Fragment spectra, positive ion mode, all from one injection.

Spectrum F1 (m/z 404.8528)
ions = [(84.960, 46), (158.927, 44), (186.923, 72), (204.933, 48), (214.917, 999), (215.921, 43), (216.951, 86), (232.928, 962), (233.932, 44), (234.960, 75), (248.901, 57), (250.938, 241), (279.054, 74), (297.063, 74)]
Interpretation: Likely inorganic or metal-containing ion. (p = 0.65). Retention 1.1 min.

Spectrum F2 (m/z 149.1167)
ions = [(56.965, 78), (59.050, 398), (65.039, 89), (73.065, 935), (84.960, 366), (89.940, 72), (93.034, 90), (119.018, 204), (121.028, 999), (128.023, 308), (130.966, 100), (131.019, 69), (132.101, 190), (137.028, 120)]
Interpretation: Main product ions: 73.065 C4H9O+, 65.039 C5H5+, 59.050 C3H7O+. Best ion formula, uncertain: C7H17O3+. Retention 1.4 min.

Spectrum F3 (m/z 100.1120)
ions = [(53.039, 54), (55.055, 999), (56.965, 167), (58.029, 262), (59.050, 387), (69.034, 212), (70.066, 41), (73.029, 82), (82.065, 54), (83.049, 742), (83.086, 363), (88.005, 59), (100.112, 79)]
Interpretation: Losses from the precursor: NH3 to 83.086, C2H7N to 55.055. Main product ions: 83.086 C6H11+, 70.066 C4H8N+, 55.055 C4H7+, 53.039 C4H5+. The ion is C6H14N+. Retention 2.1 min.

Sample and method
Listed for the study as a whole: Bacteria, Fungi
Mass spectrometer: Q Exactive Plus
Preparation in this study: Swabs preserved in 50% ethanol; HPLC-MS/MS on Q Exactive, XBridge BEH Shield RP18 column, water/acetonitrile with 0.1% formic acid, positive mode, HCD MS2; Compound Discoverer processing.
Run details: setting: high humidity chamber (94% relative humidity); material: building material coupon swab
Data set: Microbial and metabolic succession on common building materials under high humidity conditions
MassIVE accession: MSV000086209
